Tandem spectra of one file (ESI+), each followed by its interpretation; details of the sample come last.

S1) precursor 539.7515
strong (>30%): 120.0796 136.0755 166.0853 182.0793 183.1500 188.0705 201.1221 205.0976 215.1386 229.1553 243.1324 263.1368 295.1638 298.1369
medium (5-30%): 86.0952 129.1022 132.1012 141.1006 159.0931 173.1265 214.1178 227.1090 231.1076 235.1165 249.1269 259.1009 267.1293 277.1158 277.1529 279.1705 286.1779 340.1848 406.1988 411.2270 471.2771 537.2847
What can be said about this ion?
Fragments with one fitting formula: 136.0755 C8H10NO+, 132.1012 C6H14NO2+, 129.1022 C6H13N2O+. Elutes at 222 s.

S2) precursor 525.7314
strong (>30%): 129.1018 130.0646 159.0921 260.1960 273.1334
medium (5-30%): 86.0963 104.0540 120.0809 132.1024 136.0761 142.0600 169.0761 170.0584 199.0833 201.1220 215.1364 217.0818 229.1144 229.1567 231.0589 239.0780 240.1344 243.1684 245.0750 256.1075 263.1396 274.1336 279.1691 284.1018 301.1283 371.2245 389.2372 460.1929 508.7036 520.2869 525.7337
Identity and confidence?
Losses from the precursor: NH3 to 508.7036. Fragments with one fitting formula: 169.0761 C11H9N2+, 130.0646 C9H8N+, 129.1018 C6H13N2O+, 120.0809 C8H10N+, 86.0963 C5H12N+. Elutes at 226 s.

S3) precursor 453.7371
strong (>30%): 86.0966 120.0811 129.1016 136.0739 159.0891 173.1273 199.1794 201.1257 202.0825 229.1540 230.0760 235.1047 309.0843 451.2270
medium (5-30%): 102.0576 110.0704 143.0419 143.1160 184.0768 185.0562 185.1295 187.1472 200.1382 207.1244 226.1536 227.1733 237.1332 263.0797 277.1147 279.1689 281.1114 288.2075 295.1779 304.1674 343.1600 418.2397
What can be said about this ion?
Fragments with one fitting formula: 129.1016 C6H13N2O+, 110.0704 C5H8N3+, 86.0966 C5H12N+. Elutes at 219 s.

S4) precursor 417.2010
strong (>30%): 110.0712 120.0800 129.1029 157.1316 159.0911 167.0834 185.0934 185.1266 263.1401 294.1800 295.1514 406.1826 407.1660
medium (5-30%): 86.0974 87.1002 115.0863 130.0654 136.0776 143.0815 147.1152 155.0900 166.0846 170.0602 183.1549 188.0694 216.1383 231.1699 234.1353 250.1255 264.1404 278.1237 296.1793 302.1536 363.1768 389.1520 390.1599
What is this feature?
Fragments with one fitting formula: 159.0911 C10H11N2+, 143.0815 C6H11N2O2+, 120.0800 C8H10N+, 115.0863 C5H11N2O+, 110.0712 C5H8N3+. Elutes at 228 s.

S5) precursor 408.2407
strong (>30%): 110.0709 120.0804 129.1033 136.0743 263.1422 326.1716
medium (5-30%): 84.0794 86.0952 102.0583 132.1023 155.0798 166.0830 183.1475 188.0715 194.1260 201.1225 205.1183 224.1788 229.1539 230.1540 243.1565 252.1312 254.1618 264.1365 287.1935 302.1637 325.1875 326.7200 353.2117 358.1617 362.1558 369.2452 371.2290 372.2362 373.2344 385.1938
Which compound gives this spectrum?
Fragments with one fitting formula: 120.0804 C8H10N+, 110.0709 C5H8N3+. Elutes at 228 s.

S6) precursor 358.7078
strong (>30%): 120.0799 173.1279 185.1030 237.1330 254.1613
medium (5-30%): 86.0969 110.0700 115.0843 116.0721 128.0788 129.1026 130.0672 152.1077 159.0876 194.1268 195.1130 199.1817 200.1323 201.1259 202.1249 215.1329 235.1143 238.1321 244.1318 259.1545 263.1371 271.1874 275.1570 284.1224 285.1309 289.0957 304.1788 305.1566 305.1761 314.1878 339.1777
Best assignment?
Fragments with one fitting formula: 120.0799 C8H10N+. Elutes at 219 s.

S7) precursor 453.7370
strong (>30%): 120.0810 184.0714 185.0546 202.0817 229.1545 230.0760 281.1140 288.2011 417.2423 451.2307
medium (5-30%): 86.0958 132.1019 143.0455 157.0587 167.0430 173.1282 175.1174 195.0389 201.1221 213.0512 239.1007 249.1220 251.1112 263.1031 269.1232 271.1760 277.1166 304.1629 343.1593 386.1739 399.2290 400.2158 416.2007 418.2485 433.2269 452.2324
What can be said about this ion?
Fragments with one fitting formula: 173.1282 C8H17N2O2+, 132.1019 C6H14NO2+, 120.0810 C8H10N+, 86.0958 C5H12N+. Elutes at 227 s.

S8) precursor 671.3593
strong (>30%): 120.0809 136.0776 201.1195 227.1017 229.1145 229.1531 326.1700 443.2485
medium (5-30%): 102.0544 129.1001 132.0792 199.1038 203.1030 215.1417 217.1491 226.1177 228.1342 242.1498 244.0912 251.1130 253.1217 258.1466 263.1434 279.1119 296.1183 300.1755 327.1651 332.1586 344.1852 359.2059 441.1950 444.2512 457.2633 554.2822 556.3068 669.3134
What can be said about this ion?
Fragments with one fitting formula: 120.0809 C8H10N+, 102.0544 C4H8NO2+. Elutes at 222 s.

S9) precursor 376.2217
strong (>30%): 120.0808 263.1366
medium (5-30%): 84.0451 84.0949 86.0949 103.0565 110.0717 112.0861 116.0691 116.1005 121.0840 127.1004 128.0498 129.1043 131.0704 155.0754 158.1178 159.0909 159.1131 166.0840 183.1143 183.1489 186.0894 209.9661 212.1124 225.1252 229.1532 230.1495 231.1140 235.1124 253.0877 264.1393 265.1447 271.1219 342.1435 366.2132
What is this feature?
C20H30N3O4+; most likely C20H29N3O4 as [M+H]+. No structure assigned. Elutes at 221 s.
Chance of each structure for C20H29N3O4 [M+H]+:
14% Leu-Phe-Pro, CC(C)CC(N)C(=O)NC(Cc1ccccc1)C(=O)N1CCCC1C(=O)O
9% Ile-Phe-Pro, CCC(C)C(N)C(=O)NC(Cc1ccccc1)C(=O)N1CCCC1C(=O)O
7% Phe-Ile-Pro, CCC(C)C(NC(=O)C(N)Cc1ccccc1)C(=O)N1CCCC1C(=O)O
5% Phe-Pro-Ile, CCC(C)C(NC(=O)C1CCCN1C(=O)C(N)Cc1ccccc1)C(=O)O
4% Phe-Leu-Pro, CC(C)CC(NC(=O)C(N)Cc1ccccc1)C(=O)N1CCCC1C(=O)O
61% none of these
Fragment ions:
230.1495 C10H20N3O3+
229.1532 C11H21N2O3+
183.1489 C10H19N2O+
159.1131 C7H15N2O2+
159.0909 C10H11N2+
158.1178 C8H16NO2+
131.0704 C6H11O3+
128.0498 C9H6N+
120.0808 C8H10N+
112.0861 C5H10N3+
110.0717 C5H8N3+
84.0451 C4H6NO+

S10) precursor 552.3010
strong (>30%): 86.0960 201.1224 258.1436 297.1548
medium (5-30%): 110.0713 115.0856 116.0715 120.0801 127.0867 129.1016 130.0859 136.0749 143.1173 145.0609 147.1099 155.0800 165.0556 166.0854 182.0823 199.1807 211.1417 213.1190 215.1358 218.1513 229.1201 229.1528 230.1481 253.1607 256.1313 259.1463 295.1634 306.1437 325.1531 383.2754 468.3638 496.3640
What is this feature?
Tentative composition C26H42N5O8+. Elutes at 220 s.
Fragment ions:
306.1437 C15H20N3O4+
297.1548 C13H21N4O4+
258.1436 C11H20N3O4+
213.1190 C5H17N4O5+
201.1224 C9H17N2O3+
199.1807 C11H23N2O+
166.0854 C9H12NO2+
155.0800 C5H9N5O+•
145.0609 C5H9N2O3+
143.1173 C7H15N2O+
136.0749 C8H10NO+
130.0859 C6H12NO2+
129.1016 C6H13N2O+
127.0867 C6H11N2O+
120.0801 C8H10N+
115.0856 C5H11N2O+
110.0713 C5H8N3+
86.0960 C5H12N+

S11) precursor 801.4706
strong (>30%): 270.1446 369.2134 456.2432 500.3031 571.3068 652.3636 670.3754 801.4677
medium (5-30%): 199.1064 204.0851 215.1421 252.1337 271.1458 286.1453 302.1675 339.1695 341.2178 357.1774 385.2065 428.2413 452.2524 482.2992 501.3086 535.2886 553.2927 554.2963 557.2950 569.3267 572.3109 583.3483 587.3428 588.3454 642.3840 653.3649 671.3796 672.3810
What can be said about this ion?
Tentative composition C36H65N8O12+. Elutes at 233 s.
Fragment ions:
801.4677 C36H65N8O12+ precursor
652.3636 C30H50N7O9+
571.3068 C25H43N6O9+
557.2950 C28H45O11+
553.2927 C20H41N8O10+
535.2886 C29H43O9+
500.3031 C18H42N7O9+
428.2413 C25H34NO5+
357.1774 C16H21N8O2+
339.1695 C20H23N2O3+
252.1337 C12H18N3O3+
215.1421 C15H19O+
199.1064 C9H15N2O3+

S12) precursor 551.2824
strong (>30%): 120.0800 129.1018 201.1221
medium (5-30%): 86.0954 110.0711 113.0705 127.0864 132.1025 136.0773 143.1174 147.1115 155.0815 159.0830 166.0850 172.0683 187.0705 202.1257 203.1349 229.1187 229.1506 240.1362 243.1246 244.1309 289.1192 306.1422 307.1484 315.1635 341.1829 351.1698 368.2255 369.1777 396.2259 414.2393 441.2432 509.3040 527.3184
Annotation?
C25H39N6O8+; most likely C25H38N6O8 as [M+H]+. No structure assigned. A better scan would help confirm this. Elutes at 226 s.
Fragment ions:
441.2432 C19H33N6O6+
289.1192 C16H13N6+
229.1187 C11H13N6+
201.1221 C9H17N2O3+
187.0705 C7H11N2O4+
166.0850 C9H12NO2+
155.0815 C7H11N2O2+
147.1115 C6H15N2O2+
143.1174 C7H15N2O+
132.1025 C6H14NO2+
129.1018 C6H13N2O+
127.0864 C6H11N2O+
120.0800 C8H10N+
113.0705 C5H9N2O+
110.0711 C5H8N3+
86.0954 C5H12N+

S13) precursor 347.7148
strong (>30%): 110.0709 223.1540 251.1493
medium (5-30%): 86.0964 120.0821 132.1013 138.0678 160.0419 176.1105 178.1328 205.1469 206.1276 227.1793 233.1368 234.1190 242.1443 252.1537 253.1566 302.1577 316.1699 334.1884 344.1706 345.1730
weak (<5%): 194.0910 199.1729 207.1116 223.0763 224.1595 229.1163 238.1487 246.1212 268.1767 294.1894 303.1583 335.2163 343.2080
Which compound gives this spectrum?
Fragments with one fitting formula: 132.1013 C6H14NO2+, 110.0709 C5H8N3+, 86.0964 C5H12N+. Elutes at 224 s.

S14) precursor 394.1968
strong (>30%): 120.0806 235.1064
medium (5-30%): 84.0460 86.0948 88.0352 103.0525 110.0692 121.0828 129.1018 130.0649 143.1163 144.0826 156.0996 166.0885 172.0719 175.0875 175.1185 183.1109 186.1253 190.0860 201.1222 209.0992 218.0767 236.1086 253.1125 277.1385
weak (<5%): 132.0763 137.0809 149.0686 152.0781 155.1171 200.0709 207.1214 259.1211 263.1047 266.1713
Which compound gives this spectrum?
[M+H]+ of C19H27N3O6; a weak lead is Asp-Leu-Phe, CC(C)CC(NC(=O)C(N)CC(=O)O)C(=O)NC(Cc1ccccc1)C(=O)O or something close to it. Elutes at 225 s.
Fragment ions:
277.1385 C11H21N2O6+
235.1064 C12H15N2O3+
218.0767 C7H12N3O5+
207.1214 C9H19O5+
201.1222 C9H17N2O3+
200.0709 C12H10NO2+
190.0860 C11H12NO2+
172.0719 C6H10N3O3+
155.1171 C8H15N2O+
137.0809 C5H13O4+
132.0763 C4H10N3O2+
130.0649 C9H8N+
129.1018 C6H13N2O+
120.0806 C8H10N+

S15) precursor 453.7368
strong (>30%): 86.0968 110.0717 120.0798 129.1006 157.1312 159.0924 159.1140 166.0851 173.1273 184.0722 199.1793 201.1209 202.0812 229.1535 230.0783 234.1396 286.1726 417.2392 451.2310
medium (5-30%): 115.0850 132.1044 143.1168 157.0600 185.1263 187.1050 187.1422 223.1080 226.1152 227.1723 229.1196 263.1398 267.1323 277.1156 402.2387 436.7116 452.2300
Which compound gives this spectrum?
Fragments with one fitting formula: 157.0600 C6H9N2O3+, 120.0798 C8H10N+, 86.0968 C5H12N+. Elutes at 224 s.

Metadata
Organism or sample type: Homo sapiens
Instrument: maXis
Preparation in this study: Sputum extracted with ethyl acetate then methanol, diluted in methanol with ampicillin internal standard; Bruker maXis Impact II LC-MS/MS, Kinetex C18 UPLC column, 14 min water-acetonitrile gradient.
Clinical group: cystic fibrosis
Extract: ethyl acetate and methanol
Material: sputum
Method: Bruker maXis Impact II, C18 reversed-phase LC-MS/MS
Project: Longitudinal CF Sputum Samples
Keywords: Cystic Fibrosis
